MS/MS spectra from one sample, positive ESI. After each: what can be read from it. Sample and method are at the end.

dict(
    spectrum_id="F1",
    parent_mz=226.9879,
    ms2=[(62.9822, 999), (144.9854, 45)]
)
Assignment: Likely salt cluster ion: C4H7O5Na4+. Estimated probability 0.97. Retention 7.4 min. CE 35.

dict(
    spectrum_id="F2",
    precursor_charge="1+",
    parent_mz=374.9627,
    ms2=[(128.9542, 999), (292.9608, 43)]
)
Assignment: Likely inorganic or metal-containing ion. This scan alone may not settle the call. Estimated probability 0.78. Retention 7.4 min. CE 35.

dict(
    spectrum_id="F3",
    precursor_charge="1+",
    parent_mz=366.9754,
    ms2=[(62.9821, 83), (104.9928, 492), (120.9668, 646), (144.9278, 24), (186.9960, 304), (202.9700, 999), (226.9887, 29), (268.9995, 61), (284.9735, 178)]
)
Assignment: Likely salt cluster ion: C6H12O10PNa4+. Estimated probability 0.93. Retention 7.4 min. CE 35.

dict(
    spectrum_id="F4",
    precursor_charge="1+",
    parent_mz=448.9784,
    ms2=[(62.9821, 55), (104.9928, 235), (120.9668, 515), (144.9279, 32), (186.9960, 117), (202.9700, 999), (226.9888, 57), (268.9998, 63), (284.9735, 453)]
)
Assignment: Likely inorganic or metal-containing ion. Estimated probability 0.80. Retention 7.4 min. CE 35.

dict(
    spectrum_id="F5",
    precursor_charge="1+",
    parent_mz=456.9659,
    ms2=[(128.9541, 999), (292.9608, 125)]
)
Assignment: Likely inorganic or metal-containing ion. Estimated probability 0.80. Retention 7.5 min. CE 35.

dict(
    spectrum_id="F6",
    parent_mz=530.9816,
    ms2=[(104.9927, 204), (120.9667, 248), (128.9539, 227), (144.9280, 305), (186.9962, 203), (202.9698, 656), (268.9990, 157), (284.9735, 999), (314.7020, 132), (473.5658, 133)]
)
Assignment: Likely inorganic or metal-containing ion. Estimated probability 0.80. Retention 7.5 min. CE 35.

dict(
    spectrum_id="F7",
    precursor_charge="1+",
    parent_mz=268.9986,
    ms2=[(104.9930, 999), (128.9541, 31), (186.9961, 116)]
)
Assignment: Likely salt cluster ion: C6H9O6Na4+. Estimated probability 0.97. Retention 7.5 min. CE 35.

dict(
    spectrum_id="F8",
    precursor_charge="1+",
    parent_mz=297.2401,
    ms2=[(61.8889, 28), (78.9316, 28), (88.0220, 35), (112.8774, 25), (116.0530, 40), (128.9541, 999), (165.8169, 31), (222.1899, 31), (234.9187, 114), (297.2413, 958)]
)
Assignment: Composition C16H34NaO3+; not identified further. Another ion of the same compound would help confirm this. Much of the strong signal is not assigned to this ion. Retention 7.5 min. CE 35.

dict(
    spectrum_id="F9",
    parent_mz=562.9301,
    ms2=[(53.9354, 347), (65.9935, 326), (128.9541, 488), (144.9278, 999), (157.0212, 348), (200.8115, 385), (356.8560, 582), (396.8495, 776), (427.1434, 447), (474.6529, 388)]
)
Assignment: Likely inorganic or metal-containing ion. Estimated probability 0.65. Retention 7.5 min. CE 35.

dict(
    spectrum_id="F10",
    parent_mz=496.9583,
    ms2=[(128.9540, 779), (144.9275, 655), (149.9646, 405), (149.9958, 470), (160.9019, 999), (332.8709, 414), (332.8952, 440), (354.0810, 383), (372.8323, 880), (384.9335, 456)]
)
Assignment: Likely inorganic or metal-containing ion. Estimated probability 0.65. The spectrum may be mixed. Retention 7.5 min. CE 35.

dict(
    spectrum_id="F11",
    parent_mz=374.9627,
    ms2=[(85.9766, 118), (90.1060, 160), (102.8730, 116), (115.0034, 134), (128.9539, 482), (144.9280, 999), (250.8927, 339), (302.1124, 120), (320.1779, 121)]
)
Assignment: Likely inorganic or metal-containing ion. This scan alone may not settle the call. Estimated probability 0.78. Retention 7.5 min. CE 35.

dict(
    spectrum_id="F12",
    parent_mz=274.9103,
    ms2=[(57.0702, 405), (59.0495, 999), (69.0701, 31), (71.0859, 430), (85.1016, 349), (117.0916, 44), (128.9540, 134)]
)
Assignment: Unassigned. The spectrum may be mixed. Retention 7.5 min. CE 35.

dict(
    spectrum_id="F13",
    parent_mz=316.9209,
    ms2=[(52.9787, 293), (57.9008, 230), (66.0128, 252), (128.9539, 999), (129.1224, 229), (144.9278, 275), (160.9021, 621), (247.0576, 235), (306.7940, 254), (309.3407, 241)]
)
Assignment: Likely inorganic or metal-containing ion. Estimated probability 0.65. Retention 7.5 min. CE 35.

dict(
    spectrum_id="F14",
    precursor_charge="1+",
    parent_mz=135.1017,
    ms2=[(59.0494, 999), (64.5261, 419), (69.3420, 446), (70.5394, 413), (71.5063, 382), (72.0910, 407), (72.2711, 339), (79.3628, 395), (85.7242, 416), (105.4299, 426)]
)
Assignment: Composition C6H15O3+; not identified further. This scan alone may not settle the call. Much of the strong signal is not assigned to this ion. Retention 7.5 min. CE 35.

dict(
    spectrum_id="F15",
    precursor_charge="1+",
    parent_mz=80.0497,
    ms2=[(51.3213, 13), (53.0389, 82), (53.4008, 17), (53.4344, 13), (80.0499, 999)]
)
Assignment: Composition C5H6N+; not identified further. This scan alone may not settle the call. Estimated probability 0.98. Retention 7.5 min. CE 35.
Annotated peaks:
  m/z 53.0389 C4H5+ (loss of HCN)
  m/z 80.0499 C5H6N+ precursor

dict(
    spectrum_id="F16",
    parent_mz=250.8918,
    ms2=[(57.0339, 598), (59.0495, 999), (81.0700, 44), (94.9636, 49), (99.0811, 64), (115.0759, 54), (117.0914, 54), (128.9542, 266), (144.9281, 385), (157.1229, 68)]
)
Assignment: No confident match or formula. The spectrum may be mixed. Retention 7.5 min. CE 35.

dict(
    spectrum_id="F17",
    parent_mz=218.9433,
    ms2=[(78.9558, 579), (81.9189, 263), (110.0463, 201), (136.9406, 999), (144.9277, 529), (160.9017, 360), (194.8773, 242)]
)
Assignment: Likely inorganic or metal-containing ion. Estimated probability 0.80. Retention 7.5 min. CE 35.

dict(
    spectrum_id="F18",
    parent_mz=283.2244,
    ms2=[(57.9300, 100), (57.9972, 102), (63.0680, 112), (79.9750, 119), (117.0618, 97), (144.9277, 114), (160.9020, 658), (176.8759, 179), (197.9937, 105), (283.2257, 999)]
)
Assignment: Tentative composition C15H32NaO3+. Another ion of the same compound would help confirm this. Much of the strong signal is not assigned to this ion. Retention 7.6 min. CE 35.

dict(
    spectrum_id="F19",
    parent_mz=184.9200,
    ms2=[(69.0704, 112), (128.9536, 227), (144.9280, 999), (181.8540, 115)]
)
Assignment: Likely inorganic or metal-containing ion. This scan alone may not settle the call. Estimated probability 0.78. Retention 7.6 min. CE 35.

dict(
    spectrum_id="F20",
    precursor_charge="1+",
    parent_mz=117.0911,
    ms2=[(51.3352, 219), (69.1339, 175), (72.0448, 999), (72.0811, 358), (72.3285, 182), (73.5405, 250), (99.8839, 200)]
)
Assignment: Composition C6H13O2+; not identified further. May be an in-source fragment. Much of the strong signal is not assigned to this ion. Retention 7.6 min. CE 35.

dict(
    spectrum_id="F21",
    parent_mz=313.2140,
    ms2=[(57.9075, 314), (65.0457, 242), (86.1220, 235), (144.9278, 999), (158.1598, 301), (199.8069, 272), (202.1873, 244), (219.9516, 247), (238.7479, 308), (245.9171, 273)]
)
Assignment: Composition C16H34KO3+; not identified further. Another ion of the same compound would help confirm this. Much of the strong signal is not assigned to this ion. Retention 7.6 min. CE 35.

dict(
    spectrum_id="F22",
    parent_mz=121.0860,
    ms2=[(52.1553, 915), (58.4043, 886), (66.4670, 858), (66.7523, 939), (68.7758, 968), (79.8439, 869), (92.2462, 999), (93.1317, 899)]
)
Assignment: Tentative composition C5H13O3+. Another ion of the same compound would help confirm this. Much of the strong signal is not assigned to this ion. Retention 7.6 min. CE 35.

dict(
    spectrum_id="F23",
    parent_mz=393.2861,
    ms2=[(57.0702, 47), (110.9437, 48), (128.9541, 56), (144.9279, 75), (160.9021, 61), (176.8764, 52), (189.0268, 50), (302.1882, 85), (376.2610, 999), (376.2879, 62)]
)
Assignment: [M+NH4]+ of C21H33N3O3; best candidate, uncertain: CC(C)(C)C(=O)Nc1cc(NC(=O)C(C)(C)C)cc(NC(=O)C(C)(C)C)c1. Class: Benzene and substituted derivatives. This scan alone may not settle the call. Estimated probability 0.55. Retention 7.6 min. CE 35.
Annotated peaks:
  m/z 57.0702 C4H9+
  m/z 376.2610 C21H34N3O3+ (loss of NH3)
Structure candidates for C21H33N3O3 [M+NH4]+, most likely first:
  CC(C)(C)C(=O)Nc1cc(NC(=O)C(C)(C)C)cc(NC(=O)C(C)(C)C)c1 (0.55)
  something else (0.45)

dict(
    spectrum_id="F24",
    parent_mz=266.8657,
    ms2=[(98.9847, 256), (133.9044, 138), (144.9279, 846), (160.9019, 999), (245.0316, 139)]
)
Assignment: Likely inorganic or metal-containing ion. This scan alone may not settle the call. Estimated probability 0.78. Retention 7.6 min. CE 35.

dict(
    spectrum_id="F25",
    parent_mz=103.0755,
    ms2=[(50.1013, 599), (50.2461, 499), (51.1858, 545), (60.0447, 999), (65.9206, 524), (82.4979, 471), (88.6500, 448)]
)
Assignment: Composition C5H11O2+; not identified further. This scan alone may not settle the call. Much of the strong signal is not assigned to this ion. Retention 7.6 min. CE 35.

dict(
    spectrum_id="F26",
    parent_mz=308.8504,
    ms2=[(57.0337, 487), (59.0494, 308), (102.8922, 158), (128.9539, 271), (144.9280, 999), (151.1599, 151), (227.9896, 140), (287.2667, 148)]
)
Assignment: Likely inorganic or metal-containing ion. Estimated probability 0.80. The spectrum may be mixed. Retention 7.6 min. CE 35.

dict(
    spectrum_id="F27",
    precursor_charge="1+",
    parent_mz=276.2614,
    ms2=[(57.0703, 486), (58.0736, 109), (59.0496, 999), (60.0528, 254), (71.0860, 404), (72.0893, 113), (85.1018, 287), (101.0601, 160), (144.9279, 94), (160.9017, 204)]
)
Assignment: Likely formula C16H34O3 ([M+H]+, ion C16H35O3+). The selected precursor is its M+1 isotope peak. Estimated probability 0.92. Retention 7.6 min. CE 35.

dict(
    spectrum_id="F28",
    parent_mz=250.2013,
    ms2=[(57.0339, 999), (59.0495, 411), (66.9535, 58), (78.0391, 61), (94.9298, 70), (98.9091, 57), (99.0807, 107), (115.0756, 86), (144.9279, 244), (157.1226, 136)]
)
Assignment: Likely formula C12H24O4 ([M+NH4]+, ion C12H28NO4+). Class: Organooxygen compounds. Estimated probability 0.79. Retention 7.6 min. CE 35.
Annotated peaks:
  m/z 57.0339 C3H5O+ (loss of C9H23NO3)
  m/z 59.0495 C3H7O+ (loss of C9H21NO3)
  m/z 99.0807 C6H11O+ (loss of C6H17NO3)
  m/z 115.0756 C6H11O2+ (loss of C6H17NO2)
  m/z 157.1226 C9H17O2+ (loss of C3H11NO2)
Structure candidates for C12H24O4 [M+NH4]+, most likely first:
  C=CCOCC(C)OCC(C)OCC(C)O (0.25)
  2-[2-(2-prop-2-enoxypropoxy)propoxy]propan-1-ol, C=CCOC(C)COC(C)COC(C)CO (0.10)
  something else (0.65)

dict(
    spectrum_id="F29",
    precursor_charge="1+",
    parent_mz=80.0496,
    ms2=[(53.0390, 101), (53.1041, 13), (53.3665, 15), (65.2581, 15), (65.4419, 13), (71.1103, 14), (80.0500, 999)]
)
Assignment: Composition C5H6N+; not identified further. This scan alone may not settle the call. Estimated probability 0.98. Retention 7.6 min. CE 35.
Annotated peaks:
  m/z 53.0390 C4H5+ (loss of HCN)
  m/z 80.0500 C5H6N+ precursor

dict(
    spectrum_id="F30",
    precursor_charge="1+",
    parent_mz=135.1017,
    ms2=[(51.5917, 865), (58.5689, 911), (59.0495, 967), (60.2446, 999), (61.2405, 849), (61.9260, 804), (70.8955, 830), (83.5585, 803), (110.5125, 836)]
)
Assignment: Likely formula C6H14O3 ([M+H]+, ion C6H15O3+). Much of the strong signal is not assigned to this ion. Retention 7.6 min. CE 35.

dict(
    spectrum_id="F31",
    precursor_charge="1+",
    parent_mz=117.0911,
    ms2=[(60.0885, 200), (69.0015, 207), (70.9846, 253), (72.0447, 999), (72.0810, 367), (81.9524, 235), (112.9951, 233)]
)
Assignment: Tentative composition C6H13O2+. May be an in-source fragment. Much of the strong signal is not assigned to this ion. Retention 7.6 min. CE 35.

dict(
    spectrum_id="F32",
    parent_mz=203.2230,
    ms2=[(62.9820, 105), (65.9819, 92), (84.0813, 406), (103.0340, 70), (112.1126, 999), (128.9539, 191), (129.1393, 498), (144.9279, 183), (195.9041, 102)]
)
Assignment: Composition C10H27N4+; not identified further. This scan alone may not settle the call. Much of the strong signal is not assigned to this ion. The spectrum may be mixed. Retention 7.6 min. CE 35.

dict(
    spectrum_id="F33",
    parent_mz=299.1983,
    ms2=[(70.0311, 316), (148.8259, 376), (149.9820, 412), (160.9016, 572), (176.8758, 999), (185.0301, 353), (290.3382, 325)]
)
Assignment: Composition C15H32KO3+; not identified further. Another ion of the same compound would help confirm this. Much of the strong signal is not assigned to this ion. Retention 7.6 min. CE 35.

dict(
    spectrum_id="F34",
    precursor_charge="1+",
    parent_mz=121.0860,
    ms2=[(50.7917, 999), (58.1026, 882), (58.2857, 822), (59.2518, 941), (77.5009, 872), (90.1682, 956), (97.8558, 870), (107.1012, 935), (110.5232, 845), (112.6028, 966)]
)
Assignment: Composition C5H13O3+; not identified further. This scan alone may not settle the call. Much of the strong signal is not assigned to this ion. Retention 7.7 min. CE 35.

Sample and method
Organism or sample type: Vibrio cholerae
Instrument: Thermo Fusion Orbitrap
Material: bacterial cells
Method: hilic pos
Strain: N16961 background
Sample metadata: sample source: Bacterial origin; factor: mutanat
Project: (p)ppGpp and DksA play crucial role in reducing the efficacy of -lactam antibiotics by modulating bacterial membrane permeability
